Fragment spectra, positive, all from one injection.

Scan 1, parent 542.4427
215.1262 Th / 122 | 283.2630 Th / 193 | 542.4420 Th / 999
Tentative composition C31H60NO6+. Retention time: 1.5 min.
Structure candidates for C31H60NO6 [M]+, most likely first: 0.15 CCCCCCCCCCCCCCCC(=O)OCC[N+](C)(C)CCOC(=O)CCCCCCCC(=O)O (in silico) | 0.85 something else

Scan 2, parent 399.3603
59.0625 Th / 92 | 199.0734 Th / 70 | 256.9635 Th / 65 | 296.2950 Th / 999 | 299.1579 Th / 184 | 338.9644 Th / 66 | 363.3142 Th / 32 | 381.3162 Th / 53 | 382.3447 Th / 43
[M+H]+ of C23H46N2O3; probably pendecamaine, CCCCCCCCCCCCCCCC(=O)NCCC[N+](C)(C)CC(=O)[O-] or a near isomer. Class: Carboxylic acids and derivatives. Retention time: 1.6 min.
Structure candidates for C23H46N2O3 [M+H]+, most likely first: 0.77 pendecamaine, CCCCCCCCCCCCCCCC(=O)NCCC[N+](C)(C)CC(=O)[O-] | 0.23 something else

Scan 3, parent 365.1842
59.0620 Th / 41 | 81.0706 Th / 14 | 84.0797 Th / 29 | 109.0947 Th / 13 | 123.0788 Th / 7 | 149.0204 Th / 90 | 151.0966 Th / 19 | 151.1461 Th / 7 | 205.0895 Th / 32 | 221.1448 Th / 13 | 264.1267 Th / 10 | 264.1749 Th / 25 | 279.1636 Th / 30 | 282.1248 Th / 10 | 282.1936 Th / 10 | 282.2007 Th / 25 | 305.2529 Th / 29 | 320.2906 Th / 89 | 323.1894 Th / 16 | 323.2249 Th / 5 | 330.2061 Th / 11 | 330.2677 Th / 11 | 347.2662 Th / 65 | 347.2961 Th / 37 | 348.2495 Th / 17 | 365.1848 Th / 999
Small ions: 84.0797 C5H10N+, 81.0706 C6H9+. Retention time: 1.8 min.

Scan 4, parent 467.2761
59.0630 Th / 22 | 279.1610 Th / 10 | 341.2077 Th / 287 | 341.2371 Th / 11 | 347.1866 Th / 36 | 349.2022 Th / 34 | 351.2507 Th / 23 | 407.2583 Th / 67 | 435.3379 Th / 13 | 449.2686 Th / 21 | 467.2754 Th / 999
Tentative composition C27H40NaO5+. This ion alone may not settle the call. Retention time: 1.9 min.

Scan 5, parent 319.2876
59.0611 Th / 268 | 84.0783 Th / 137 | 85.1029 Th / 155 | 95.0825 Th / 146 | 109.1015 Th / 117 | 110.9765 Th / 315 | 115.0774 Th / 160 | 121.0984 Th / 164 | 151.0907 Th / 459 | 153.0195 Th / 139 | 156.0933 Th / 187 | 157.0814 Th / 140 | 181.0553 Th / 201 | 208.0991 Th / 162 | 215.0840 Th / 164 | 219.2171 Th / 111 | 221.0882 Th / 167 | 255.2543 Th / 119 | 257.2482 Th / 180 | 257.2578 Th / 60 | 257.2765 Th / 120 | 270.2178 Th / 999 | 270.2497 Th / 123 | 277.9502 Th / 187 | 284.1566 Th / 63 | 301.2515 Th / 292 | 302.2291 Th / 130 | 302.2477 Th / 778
Small ions: 109.1015 C8H13+, 59.0611 C2H7N2+. Retention time: 1.9 min.

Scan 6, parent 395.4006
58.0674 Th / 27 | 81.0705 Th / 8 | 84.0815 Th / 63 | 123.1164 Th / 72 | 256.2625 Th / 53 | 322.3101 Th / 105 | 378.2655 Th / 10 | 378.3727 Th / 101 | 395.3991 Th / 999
Precursor loses NH3 to 378.3727. [M+H]+ of C25H50N2O; a weak lead is N-(2,2,6,6-tetramethylpiperidin-4-yl)hexadecanamide, CCCCCCCCCCCCCCCC(=O)NC1CC(C)(C)NC(C)(C)C1 or something close to it. Retention time: 2.0 min.
Structure candidates for C25H50N2O [M+H]+, most likely first: 0.68 N-(2,2,6,6-tetramethylpiperidin-4-yl)hexadecanamide, CCCCCCCCCCCCCCCC(=O)NC1CC(C)(C)NC(C)(C)C1 | 0.32 something else

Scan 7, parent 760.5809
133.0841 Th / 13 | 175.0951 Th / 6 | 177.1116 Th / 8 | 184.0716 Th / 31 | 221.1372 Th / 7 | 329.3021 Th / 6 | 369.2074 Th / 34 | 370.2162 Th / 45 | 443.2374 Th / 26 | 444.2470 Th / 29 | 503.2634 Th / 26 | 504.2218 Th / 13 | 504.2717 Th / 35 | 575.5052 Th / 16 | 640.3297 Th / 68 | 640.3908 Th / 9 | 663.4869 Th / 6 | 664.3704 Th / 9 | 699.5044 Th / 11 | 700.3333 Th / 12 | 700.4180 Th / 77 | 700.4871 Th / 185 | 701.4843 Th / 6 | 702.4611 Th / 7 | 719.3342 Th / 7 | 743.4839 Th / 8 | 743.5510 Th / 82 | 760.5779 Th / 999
Precursor loses NH3 to 743.5510. Tentative composition C42H83NO8P+. Retention time: 2.2 min.

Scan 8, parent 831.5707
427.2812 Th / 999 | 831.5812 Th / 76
A weak lead: MG 22:5, C25H40O4, [2M+Na]+. This ion alone may not settle the call. Retention time: 2.3 min.

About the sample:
Source: Mus musculus
Method: QTOF positive mode
Genotype: RAGE knockout
Material: macrophages
Treatment: adipocyte conditioned medium, palmitate + oleate
Dataset: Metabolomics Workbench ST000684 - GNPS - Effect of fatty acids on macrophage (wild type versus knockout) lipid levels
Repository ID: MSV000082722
